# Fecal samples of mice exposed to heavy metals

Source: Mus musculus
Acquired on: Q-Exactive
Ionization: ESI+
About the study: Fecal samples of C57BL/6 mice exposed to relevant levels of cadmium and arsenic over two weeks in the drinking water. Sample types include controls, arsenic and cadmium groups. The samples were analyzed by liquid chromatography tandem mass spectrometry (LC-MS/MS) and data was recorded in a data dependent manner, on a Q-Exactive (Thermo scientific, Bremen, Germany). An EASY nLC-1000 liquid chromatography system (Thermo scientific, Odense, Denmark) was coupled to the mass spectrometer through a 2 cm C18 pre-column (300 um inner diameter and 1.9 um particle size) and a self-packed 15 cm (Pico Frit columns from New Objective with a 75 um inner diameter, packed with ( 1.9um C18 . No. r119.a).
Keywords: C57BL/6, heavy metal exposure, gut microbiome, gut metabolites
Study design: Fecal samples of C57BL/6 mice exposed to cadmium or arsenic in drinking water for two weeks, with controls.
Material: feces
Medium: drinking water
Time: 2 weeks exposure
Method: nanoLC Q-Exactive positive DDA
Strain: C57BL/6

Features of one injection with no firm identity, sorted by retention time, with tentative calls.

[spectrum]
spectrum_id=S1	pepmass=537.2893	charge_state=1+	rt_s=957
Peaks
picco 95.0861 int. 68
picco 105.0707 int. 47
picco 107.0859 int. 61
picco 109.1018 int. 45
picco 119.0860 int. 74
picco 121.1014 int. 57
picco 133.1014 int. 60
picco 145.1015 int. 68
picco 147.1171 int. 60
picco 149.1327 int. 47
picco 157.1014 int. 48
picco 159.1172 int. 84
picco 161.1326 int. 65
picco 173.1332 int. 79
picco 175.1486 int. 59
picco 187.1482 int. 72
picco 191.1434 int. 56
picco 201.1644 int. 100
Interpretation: Fragments with one fitting formula: 173.1332 C13H17+, 161.1326 C12H17+, 159.1172 C12H15+, 157.1014 C12H13+, 149.1327 C11H17+, 147.1171 C11H15+, 145.1015 C11H13+, 133.1014 C10H13+, 121.1014 C9H13+, 119.0860 C9H11+, 109.1018 C8H13+, 107.0859 C8H11+, 105.0707 C8H9+, 95.0861 C7H11+. Ranked ion formulas (unconfirmed): C25H45O12+ (96% of fragment height). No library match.

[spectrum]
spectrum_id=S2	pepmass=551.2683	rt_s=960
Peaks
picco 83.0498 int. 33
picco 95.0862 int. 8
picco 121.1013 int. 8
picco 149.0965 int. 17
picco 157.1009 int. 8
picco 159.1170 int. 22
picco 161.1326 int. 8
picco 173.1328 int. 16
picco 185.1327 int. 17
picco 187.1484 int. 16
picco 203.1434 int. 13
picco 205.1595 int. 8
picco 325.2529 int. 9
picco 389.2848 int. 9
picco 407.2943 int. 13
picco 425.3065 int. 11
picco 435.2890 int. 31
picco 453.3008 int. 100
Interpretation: Fragments with one fitting formula: 173.1328 C13H17+, 161.1326 C12H17+, 159.1170 C12H15+, 121.1013 C9H13+, 95.0862 C7H11+, 83.0498 C5H7O+. Ranked ion formulas (unconfirmed): C29H45O6P2+ (100% of fragment height). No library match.

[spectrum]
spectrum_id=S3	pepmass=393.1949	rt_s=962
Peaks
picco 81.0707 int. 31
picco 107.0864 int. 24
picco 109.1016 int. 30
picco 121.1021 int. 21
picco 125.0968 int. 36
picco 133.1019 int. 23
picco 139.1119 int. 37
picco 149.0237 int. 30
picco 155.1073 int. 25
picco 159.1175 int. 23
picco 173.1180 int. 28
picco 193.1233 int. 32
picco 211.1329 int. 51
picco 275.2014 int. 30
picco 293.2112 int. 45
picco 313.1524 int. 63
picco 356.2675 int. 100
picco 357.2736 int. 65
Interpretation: Fragments with one fitting formula: 159.1175 C12H15+, 133.1019 C10H13+, 125.0968 C8H13O+, 121.1021 C9H13+, 109.1016 C8H13+, 107.0864 C8H11+, 81.0707 C6H9+. Formula: undetermined. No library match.

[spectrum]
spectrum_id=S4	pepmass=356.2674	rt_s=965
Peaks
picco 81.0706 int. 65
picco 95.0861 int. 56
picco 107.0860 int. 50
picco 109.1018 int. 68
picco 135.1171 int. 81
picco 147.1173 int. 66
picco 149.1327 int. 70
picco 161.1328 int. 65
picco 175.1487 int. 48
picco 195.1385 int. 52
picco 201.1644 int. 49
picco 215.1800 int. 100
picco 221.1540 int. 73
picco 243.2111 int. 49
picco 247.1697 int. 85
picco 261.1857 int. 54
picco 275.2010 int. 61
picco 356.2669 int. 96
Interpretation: Fragments with one fitting formula: 161.1328 C12H17+, 149.1327 C11H17+, 147.1173 C11H15+, 135.1171 C10H15+, 109.1018 C8H13+, 107.0860 C8H11+, 95.0861 C7H11+, 81.0706 C6H9+. Formula: undetermined. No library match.

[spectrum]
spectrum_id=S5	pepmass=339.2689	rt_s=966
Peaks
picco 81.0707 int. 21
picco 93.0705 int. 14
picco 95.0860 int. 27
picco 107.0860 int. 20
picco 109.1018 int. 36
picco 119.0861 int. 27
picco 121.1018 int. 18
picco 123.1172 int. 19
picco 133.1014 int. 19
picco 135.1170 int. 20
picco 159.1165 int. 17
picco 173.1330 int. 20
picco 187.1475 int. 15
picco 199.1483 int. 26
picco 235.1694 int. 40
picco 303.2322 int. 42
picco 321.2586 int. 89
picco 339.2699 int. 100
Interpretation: Tentative composition C24H35O+. This scan alone may not settle the call. Confidence 0.84.
Peaks:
  m/z 81.0707 C6H9+
  m/z 93.0705 C7H9+
  m/z 95.0860 C7H11+
  m/z 107.0860 C8H11+
  m/z 109.1018 C8H13+
  m/z 119.0861 C9H11+
  m/z 121.1018 C9H13+
  m/z 123.1172 C9H15+
  m/z 133.1014 C10H13+
  m/z 135.1170 C10H15+
  m/z 173.1330 C13H17+
  m/z 199.1483 C15H19+
  m/z 321.2586 C24H33+ loss of H2O
  m/z 339.2699 C24H35O+ (precursor)

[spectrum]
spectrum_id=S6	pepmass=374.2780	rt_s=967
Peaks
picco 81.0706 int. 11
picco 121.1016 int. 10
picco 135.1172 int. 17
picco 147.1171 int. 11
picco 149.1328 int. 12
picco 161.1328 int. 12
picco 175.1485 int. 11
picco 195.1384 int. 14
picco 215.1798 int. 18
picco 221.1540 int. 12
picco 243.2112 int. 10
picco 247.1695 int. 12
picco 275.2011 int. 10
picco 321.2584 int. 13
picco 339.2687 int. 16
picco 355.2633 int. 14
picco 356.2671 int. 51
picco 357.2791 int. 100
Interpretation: Neutral losses: H2O to 356.2671. Fragments with one fitting formula: 161.1328 C12H17+, 149.1328 C11H17+, 147.1171 C11H15+, 135.1172 C10H15+, 121.1016 C9H13+, 81.0706 C6H9+. Formula: undetermined. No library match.

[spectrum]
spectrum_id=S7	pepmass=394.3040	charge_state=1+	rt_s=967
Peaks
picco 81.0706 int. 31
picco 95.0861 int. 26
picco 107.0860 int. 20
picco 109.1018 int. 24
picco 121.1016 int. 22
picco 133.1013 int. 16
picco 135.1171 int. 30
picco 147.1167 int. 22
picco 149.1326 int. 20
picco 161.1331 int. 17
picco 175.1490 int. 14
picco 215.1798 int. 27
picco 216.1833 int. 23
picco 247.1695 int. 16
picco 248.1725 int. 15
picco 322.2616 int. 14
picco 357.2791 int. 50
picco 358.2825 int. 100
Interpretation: Tentative composition C24H41O4+. What was isolated is the M+1 isotope of that ion. Confidence 0.69.

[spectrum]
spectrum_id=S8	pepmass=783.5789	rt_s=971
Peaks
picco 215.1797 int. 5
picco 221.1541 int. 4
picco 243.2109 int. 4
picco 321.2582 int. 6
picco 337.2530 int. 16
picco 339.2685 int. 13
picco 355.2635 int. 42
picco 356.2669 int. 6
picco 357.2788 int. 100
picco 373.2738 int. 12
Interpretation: Tentative composition C48H79O8+. Confidence 0.58.
Possible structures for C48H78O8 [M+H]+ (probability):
  CC(CCC(=O)O)C1CCC2C3C(O)CC4CC(OC(=O)CCC(C)C5CCC6C7C(O)CC8CC(O)CCC8(C)C7CC(O)C56C)CCC4(C)C3CCC12C (8%)
  CC(CCC(=O)OC1CCC2(C)C(C1)CC(O)C1C2CC(O)C2(C)C(C(C)CCC(=O)O)CCC12)C1CCC2C3CCC4CC(O)CCC4(C)C3CC(O)C12C (3%)
  something else (89%)
Peaks:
  m/z 215.1797 C16H23+
  m/z 221.1541 C14H21O2+
  m/z 243.2109 C18H27+
  m/z 321.2582 C24H33+
  m/z 337.2530 C24H33O+
  m/z 339.2685 C24H35O+
  m/z 355.2635 C24H35O2+
  m/z 357.2788 C24H37O2+
  m/z 373.2738 C24H37O3+
